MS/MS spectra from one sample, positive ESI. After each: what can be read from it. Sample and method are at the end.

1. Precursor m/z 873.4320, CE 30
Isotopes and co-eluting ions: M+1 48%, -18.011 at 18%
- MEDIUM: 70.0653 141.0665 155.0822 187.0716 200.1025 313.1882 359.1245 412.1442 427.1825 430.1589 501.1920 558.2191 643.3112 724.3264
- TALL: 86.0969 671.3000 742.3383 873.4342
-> Small ions: 155.0822 C7H11N2O2+, 141.0665 C6H9N2O2+, 86.0969 C5H12N+, 70.0653 C4H8N+. Formula: undetermined. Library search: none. Retention time: 556 s.

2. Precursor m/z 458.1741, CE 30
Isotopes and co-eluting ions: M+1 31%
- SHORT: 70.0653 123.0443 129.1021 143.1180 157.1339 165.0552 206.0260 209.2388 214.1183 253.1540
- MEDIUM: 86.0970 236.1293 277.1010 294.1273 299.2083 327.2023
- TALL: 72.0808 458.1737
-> Small ions: 157.1339 C8H17N2O+, 143.1180 C7H15N2O+, 129.1021 C6H13N2O+, 123.0443 C7H7O2+, 86.0970 C5H12N+, 72.0808 C4H10N+, 70.0653 C4H8N+. Formula: undetermined. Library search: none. Retention time: 556 s.

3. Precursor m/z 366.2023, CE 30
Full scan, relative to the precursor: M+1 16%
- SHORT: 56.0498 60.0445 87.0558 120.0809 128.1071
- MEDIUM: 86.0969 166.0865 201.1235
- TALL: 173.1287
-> [M+H]+ of C18H27N3O5; a weak lead is Ser-Leu-Phe, CC(C)CC(NC(=O)C(N)CO)C(=O)NC(Cc1ccccc1)C(=O)O or something close to it. Retention time: 557 s.
Peak assignments: 201.1235 = C9H17N2O3+; 173.1287 = C8H17N2O2+; 166.0865 = C9H12NO2+; 128.1071 = C7H14NO+; 120.0809 = C8H10N+; 87.0558 = C3H7N2O+; 86.0969 = C5H12N+; 60.0445 = C2H6NO+
Chance of each structure for C18H27N3O5 [M+H]+: Ser-Leu-Phe, CC(C)CC(NC(=O)C(N)CO)C(=O)NC(Cc1ccccc1)C(=O)O 0.26; Ser-Ile-Phe, CCC(C)C(NC(=O)C(N)CO)C(=O)NC(Cc1ccccc1)C(=O)O 0.07; none of these 0.67

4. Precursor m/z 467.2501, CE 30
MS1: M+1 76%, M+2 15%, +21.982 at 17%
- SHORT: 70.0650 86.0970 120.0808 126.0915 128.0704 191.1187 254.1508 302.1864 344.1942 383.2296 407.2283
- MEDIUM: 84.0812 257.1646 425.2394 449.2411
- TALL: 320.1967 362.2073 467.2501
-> Precursor loses C2H2O to 425.2394, C2H4O2 to 407.2283. Small ions: 128.0704 C6H10NO2+, 126.0915 C7H12NO+, 120.0808 C8H10N+, 86.0970 C5H12N+, 84.0812 C5H10N+, 70.0650 C4H8N+. Formula: undetermined. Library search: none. Retention time: 557 s.

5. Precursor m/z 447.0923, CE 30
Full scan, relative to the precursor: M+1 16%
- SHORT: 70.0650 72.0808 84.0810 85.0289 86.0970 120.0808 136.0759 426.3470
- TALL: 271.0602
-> Precursor loses C6H8O6 to 271.0602. Small ions: 86.0970 C5H12N+, 84.0810 C5H10N+, 72.0808 C4H10N+, 70.0650 C4H8N+. Formula: undetermined. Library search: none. Retention time: 557 s.

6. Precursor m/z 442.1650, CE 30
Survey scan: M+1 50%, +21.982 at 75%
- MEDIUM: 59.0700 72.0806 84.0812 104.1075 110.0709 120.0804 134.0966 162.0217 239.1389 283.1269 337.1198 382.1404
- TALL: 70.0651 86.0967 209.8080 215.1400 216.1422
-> Small ions: 134.0966 C9H12N+, 120.0804 C8H10N+, 110.0709 C5H8N3+, 104.1075 C5H14NO+, 86.0967 C5H12N+, 84.0812 C5H10N+, 72.0806 C4H10N+, 70.0651 C4H8N+. Formula: undetermined. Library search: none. Retention time: 558 s.

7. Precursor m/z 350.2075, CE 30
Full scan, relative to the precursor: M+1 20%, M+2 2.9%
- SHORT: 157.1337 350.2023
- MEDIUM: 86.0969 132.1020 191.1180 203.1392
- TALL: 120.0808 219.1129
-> [M+H]+ of C18H27N3O4; a weak lead is Ala-Phe-Ile, CCC(C)C(NC(=O)C(Cc1ccccc1)NC(=O)C(C)N)C(=O)O or something close to it. Retention time: 558 s.
Peak assignments: 219.1129 = C12H15N2O2+; 203.1392 = C9H19N2O3+; 191.1180 = C11H15N2O+; 157.1337 = C8H17N2O+; 132.1020 = C6H14NO2+; 120.0808 = C8H10N+; 86.0969 = C5H12N+
Chance of each structure for C18H27N3O4 [M+H]+: Ala-Phe-Leu, CC(C)CC(NC(=O)C(Cc1ccccc1)NC(=O)C(C)N)C(=O)O 0.16; Ala-Phe-Ile, CCC(C)C(NC(=O)C(Cc1ccccc1)NC(=O)C(C)N)C(=O)O 0.12; none of these 0.72

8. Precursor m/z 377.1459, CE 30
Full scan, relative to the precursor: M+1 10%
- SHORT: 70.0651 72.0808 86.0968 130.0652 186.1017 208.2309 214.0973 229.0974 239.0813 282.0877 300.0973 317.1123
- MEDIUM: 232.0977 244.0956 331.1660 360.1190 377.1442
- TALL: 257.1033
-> Likely Riboflavin, Cc1cc2nc3c(=O)[nH]c(=O)nc-3n(CC(O)C(O)C(O)CO)c2cc1C (C17H20N4O6, [M+H]+). Class: Pteridines and derivatives. Retention time: 559 s.
Peak assignments: 377.1442 = C17H21N4O6+ precursor; 360.1190 = C17H18N3O6+ (loss of NH3); 300.0973 = C15H14N3O4+ (loss of C2H7NO2); 282.0877 = C15H12N3O3+ (loss of C2H9NO3); 257.1033 = C13H13N4O2+ (*Cn1c2nc(=O)[nH]c(=O)c-2nc2cc(C)c(C)cc21); 244.0956 = C12H12N4O2+•; 239.0813 = C14H11N2O2+; 232.0977 = C13H14NO3+; 229.0974 = C13H13N2O2+; 214.0973 = C12H12N3O+; 130.0652 = C9H8N+; 86.0968 = C5H12N+; 72.0808 = C4H10N+; 70.0651 = C4H8N+
Chance of each structure for C17H20N4O6 [M+H]+: Riboflavin, Cc1cc2nc3c(=O)[nH]c(=O)nc-3n(CC(O)C(O)C(O)CO)c2cc1C 0.78; none of these 0.22

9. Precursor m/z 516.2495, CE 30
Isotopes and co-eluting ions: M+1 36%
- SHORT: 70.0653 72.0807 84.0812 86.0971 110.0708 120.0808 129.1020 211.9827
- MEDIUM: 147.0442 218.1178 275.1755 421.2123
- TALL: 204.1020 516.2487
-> Formula candidates: C30H34N3O5+ (84% of fragment height). Top candidate: [M+H]+ of C30H33N3O5. If C30H34N3O5+: fragments: 421.2123 C25H29N2O4+, 275.1755 C16H23N2O2+, 218.1178 C13H16NO2+, 204.1020 C12H14NO2+, 147.0442 C9H7O2+, 120.0808 C8H10N+, 86.0971 C5H12N+, 84.0812 C5H10N+, 72.0807 C4H10N+, 70.0653 C4H8N+. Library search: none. Retention time: 560 s.

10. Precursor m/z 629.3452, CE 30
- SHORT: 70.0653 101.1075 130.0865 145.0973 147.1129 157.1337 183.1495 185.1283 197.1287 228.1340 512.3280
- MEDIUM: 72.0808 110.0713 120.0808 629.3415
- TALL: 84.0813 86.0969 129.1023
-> Small ions: 157.1337 C8H17N2O+, 147.1129 C6H15N2O2+, 145.0973 C6H13N2O2+, 130.0865 C6H12NO2+, 129.1023 C6H13N2O+, 120.0808 C8H10N+, 110.0713 C5H8N3+, 101.1075 C5H13N2+, 86.0969 C5H12N+, 84.0813 C5H10N+, 72.0808 C4H10N+, 70.0653 C4H8N+. Formula candidates: C35H45N6O5+ (97% of fragment height). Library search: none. The spectrum may be mixed. Retention time: 561 s.

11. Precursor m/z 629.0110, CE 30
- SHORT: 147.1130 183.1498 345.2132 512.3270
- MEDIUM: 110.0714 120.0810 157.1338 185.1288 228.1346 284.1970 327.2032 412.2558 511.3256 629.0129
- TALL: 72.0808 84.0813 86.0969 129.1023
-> Small ions: 157.1338 C8H17N2O+, 147.1130 C6H15N2O2+, 129.1023 C6H13N2O+, 120.0810 C8H10N+, 110.0714 C5H8N3+, 86.0969 C5H12N+, 84.0813 C5H10N+, 72.0808 C4H10N+. Formula: undetermined. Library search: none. The spectrum may be mixed. Retention time: 562 s.

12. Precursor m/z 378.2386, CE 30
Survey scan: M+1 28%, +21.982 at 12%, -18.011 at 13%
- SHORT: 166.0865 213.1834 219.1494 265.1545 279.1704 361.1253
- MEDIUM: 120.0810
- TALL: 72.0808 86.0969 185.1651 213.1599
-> [M+H]+ of C20H31N3O4; a weak lead is Ile-Val-Phe, CCC(C)C(N)C(=O)NC(C(=O)NC(Cc1ccccc1)C(=O)O)C(C)C or something close to it. Retention time: 562 s.
Peak assignments: 279.1704 = C15H23N2O3+ (loss of C5H9NO); 265.1545 = C14H21N2O3+; 219.1494 = C13H19N2O+; 213.1599 = C11H21N2O2+; 185.1651 = C10H21N2O+; 166.0865 = C9H12NO2+; 120.0810 = C8H10N+; 86.0969 = C5H12N+; 72.0808 = C4H10N+
Chance of each structure for C20H31N3O4 [M+H]+: Ile-Val-Phe, CCC(C)C(N)C(=O)NC(C(=O)NC(Cc1ccccc1)C(=O)O)C(C)C 0.26; Leu-Val-Phe, CC(C)CC(N)C(=O)NC(C(=O)NC(Cc1ccccc1)C(=O)O)C(C)C 0.04; Val-Ile-Phe, CCC(C)C(NC(=O)C(N)C(C)C)C(=O)NC(Cc1ccccc1)C(=O)O 0.03; none of these 0.67

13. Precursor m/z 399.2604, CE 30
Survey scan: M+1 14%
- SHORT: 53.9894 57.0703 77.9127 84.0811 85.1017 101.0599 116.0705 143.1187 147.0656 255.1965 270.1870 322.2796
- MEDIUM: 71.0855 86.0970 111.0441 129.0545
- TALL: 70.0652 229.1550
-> [M+H]+ of C19H34N4O5; a weak lead is CCC(C)C(NC(=O)C1CCCN1C(=O)C(NC(=O)C(C)N)C(C)C)C(=O)O or something close to it. Retention time: 562 s.
Peak assignments: 255.1965 = C15H27O3+; 229.1550 = C11H21N2O3+; 147.0656 = C6H11O4+; 143.1187 = C7H15N2O+; 129.0545 = C6H9O3+; 111.0441 = C6H7O2+; 101.0599 = C5H9O2+; 86.0970 = C5H12N+; 85.1017 = C6H13+; 84.0811 = C5H10N+; 71.0855 = C5H11+; 70.0652 = C4H8N+; 57.0703 = C4H9+
Chance of each structure for C19H34N4O5 [M+H]+: CCC(C)C(NC(=O)C1CCCN1C(=O)C(NC(=O)C(C)N)C(C)C)C(=O)O 0.36; CC(C)CC(NC(=O)C1CCCN1C(=O)C(NC(=O)C(C)N)C(C)C)C(=O)O (in silico) 0.03; none of these 0.61

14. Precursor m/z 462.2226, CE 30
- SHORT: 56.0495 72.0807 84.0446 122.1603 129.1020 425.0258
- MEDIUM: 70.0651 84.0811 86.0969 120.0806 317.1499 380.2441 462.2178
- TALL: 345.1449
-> Tentative composition C21H33N3NaO7+. Another ion of the same compound would help confirm this. Retention time: 563 s.
Peak assignments: 462.2178 = C21H33N3NaO7+ precursor; 345.1449 = C18H21N2O5+; 317.1499 = C17H21N2O4+; 129.1020 = C6H13N2O+; 120.0806 = C8H10N+; 86.0969 = C5H12N+; 84.0811 = C5H10N+; 84.0446 = C4H6NO+; 72.0807 = C4H10N+; 70.0651 = C4H8N+; 56.0495 = C3H6N+

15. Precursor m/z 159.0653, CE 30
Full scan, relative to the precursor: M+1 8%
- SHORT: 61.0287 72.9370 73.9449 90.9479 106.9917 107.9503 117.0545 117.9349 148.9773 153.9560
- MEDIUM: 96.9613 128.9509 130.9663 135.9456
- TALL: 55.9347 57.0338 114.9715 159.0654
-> The ion is C7H11O4+. May be an in-source fragment. Some main peaks are unassigned, so the spectrum may be mixed. Retention time: 563 s.

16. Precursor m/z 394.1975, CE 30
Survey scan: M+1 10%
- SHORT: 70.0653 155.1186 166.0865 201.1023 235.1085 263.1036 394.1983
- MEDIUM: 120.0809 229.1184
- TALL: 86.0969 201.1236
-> [M+H]+ of C19H27N3O6; a weak lead is Asp-Ile-Phe, CCC(C)C(NC(=O)C(N)CC(=O)O)C(=O)NC(Cc1ccccc1)C(=O)O or something close to it. Retention time: 563 s.
Peak assignments: 394.1983 = C19H28N3O6+ precursor; 263.1036 = C13H15N2O4+; 235.1085 = C12H15N2O3+; 229.1184 = C10H17N2O4+; 201.1236 = C9H17N2O3+; 166.0865 = C9H12NO2+; 155.1186 = C8H15N2O+; 120.0809 = C8H10N+; 86.0969 = C5H12N+
Chance of each structure for C19H27N3O6 [M+H]+: Asp-Ile-Phe, CCC(C)C(NC(=O)C(N)CC(=O)O)C(=O)NC(Cc1ccccc1)C(=O)O 0.51; Asp-Leu-Phe, CC(C)CC(NC(=O)C(N)CC(=O)O)C(=O)NC(Cc1ccccc1)C(=O)O 0.07; none of these 0.42

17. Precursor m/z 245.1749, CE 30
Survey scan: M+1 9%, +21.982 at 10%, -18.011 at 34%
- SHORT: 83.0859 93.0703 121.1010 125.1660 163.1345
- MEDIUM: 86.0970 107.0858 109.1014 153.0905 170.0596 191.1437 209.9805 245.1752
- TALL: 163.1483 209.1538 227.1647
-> Precursor loses H2O to 227.1647, 2 H2O to 209.1538, 3 H2O to 191.1437. Small ions: 109.1014 C8H13+, 86.0970 C5H12N+, 83.0859 C6H11+. Formula: undetermined. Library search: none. Retention time: 564 s.

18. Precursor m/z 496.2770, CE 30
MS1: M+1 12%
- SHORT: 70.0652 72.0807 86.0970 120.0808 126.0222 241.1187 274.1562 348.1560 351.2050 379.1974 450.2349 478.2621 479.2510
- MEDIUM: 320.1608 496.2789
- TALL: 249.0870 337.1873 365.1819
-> Tentative composition C23H38N5O7+. The call may need more than this one scan. Retention time: 564 s.
Peak assignments: 496.2789 = C23H38N5O7+ precursor; 479.2510 = C23H35N4O7+ (loss of NH3); 450.2349 = C21H32N5O6+ (loss of C2H6O); 379.1974 = C18H27N4O5+; 365.1819 = C17H25N4O5+; 348.1560 = C17H22N3O5+; 337.1873 = C16H25N4O4+; 320.1608 = C16H22N3O4+; 274.1562 = C15H20N3O2+; 249.0870 = C12H13N2O4+; 241.1187 = C11H17N2O4+; 120.0808 = C8H10N+; 86.0970 = C5H12N+; 72.0807 = C4H10N+; 70.0652 = C4H8N+

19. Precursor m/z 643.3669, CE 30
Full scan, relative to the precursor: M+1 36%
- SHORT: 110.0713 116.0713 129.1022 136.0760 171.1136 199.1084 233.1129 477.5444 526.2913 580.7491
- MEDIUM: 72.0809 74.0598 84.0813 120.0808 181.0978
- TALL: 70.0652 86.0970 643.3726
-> Small ions: 136.0760 C8H10NO+, 129.1022 C6H13N2O+, 120.0808 C8H10N+, 110.0713 C5H8N3+, 86.0970 C5H12N+, 84.0813 C5H10N+, 74.0598 C3H8NO+, 72.0809 C4H10N+, 70.0652 C4H8N+. Formula candidates: C29H51N6O10+ (83% of fragment height). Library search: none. Retention time: 565 s.

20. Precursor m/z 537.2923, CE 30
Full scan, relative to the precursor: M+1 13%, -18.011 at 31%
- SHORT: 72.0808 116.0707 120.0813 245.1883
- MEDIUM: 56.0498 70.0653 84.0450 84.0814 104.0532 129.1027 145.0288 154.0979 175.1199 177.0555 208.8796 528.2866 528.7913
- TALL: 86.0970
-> Tentative composition C26H41N4O8+. Another ion of the same compound would help confirm this. Retention time: 566 s.
Peak assignments: 245.1883 = C15H23N3+•; 177.0555 = C10H9O3+; 175.1199 = C6H15N4O2+; 154.0979 = C7H12N3O+; 145.0288 = C9H5O2+; 129.1027 = C6H13N2O+; 120.0813 = C8H10N+; 116.0707 = C5H10NO2+; 86.0970 = C5H12N+; 84.0814 = C5H10N+; 84.0450 = C4H6NO+; 72.0808 = C4H10N+; 70.0653 = C4H8N+; 56.0498 = C3H6N+

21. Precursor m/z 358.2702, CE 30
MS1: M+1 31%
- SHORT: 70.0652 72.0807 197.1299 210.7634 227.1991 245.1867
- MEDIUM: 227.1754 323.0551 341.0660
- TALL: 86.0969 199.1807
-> C18H36N3O4+; most likely C18H35N3O4 as [M+H]+. No structure assigned. Retention time: 567 s.
Peak assignments: 245.1867 = C12H25N2O3+; 227.1754 = C12H23N2O2+; 199.1807 = C11H23N2O+; 86.0969 = C5H12N+; 72.0807 = C4H10N+; 70.0652 = C4H8N+
Chance of each structure for C18H35N3O4 [M+H]+: Leu-leu-leu, CC(C)CC(N)C(=O)NC(CC(C)C)C(=O)NC(CC(C)C)C(=O)O 0.15; Ile-Ile-Ile, CCC(C)C(N)C(=O)NC(C(=O)NC(C(=O)O)C(C)CC)C(C)CC 0.04; none of these 0.81

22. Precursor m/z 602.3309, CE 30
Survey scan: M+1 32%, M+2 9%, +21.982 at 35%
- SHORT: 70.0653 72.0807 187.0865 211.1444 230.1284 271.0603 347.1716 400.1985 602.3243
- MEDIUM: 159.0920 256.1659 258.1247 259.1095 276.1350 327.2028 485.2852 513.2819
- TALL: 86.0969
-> C29H44N7O7+; most likely C29H43N7O7 as [M+H]+. No structure assigned. This scan alone may not settle the call. Retention time: 567 s.
Peak assignments: 602.3243 = C29H44N7O7+ precursor; 513.2819 = C26H37N6O5+ (loss of C3H7NO2); 485.2852 = C22H39N5O7+•; 400.1985 = C20H26N5O4+; 347.1716 = C17H23N4O4+; 327.2028 = C15H27N4O4+; 276.1350 = C14H18N3O3+; 271.0603 = C15H11O5+; 258.1247 = C14H16N3O2+; 256.1659 = C12H22N3O3+; 230.1284 = C13H16N3O+; 211.1444 = C11H19N2O2+; 187.0865 = C11H11N2O+; 159.0920 = C10H11N2+; 86.0969 = C5H12N+; 72.0807 = C4H10N+; 70.0653 = C4H8N+
Chance of each structure for C29H43N7O7 [M+H]+: CC(C)CC(NC(=O)C(C)NC(=O)C(C)N)C(=O)NC(C)C(=O)NC(Cc1c[nH]c2ccccc12)C(=O)NC(C)C(=O)O (in silico) 0.12; none of these 0.88

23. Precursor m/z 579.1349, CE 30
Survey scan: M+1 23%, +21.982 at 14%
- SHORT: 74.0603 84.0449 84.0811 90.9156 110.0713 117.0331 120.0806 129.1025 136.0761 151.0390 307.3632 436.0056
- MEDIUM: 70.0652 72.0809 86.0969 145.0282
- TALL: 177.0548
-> Small ions: 136.0761 C8H10NO+, 129.1025 C6H13N2O+, 120.0806 C8H10N+, 117.0331 C8H5O+, 110.0713 C5H8N3+, 86.0969 C5H12N+, 84.0811 C5H10N+, 72.0809 C4H10N+, 70.0652 C4H8N+. Formula: undetermined. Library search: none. Retention time: 568 s.

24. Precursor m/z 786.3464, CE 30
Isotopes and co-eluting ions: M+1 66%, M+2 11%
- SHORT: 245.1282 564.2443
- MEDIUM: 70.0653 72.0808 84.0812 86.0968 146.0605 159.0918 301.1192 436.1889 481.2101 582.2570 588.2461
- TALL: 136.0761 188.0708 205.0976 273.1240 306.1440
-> Small ions: 159.0918 C10H11N2+, 136.0761 C8H10NO+, 86.0968 C5H12N+, 84.0812 C5H10N+, 72.0808 C4H10N+, 70.0653 C4H8N+. Formula: undetermined. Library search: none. Retention time: 568 s.

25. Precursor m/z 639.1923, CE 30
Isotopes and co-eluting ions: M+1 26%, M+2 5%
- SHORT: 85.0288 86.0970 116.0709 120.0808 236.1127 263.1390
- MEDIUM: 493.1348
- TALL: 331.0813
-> [M+H]+ of C29H34O16; a weak lead is Tricin 7-rutinoside, COc1cc(-c2cc(=O)c3c(O)cc(OC4OC(COC5OC(C)C(O)C(O)C5O)C(O)C(O)C4O)cc3o2)cc(OC)c1O or something close to it. Class: Flavonoids. Retention time: 569 s.
Peak assignments: 493.1348 = C23H25O12+; 331.0813 = C17H15O7+

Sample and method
MS platform: Thermo Q Exactive Orbitrap
This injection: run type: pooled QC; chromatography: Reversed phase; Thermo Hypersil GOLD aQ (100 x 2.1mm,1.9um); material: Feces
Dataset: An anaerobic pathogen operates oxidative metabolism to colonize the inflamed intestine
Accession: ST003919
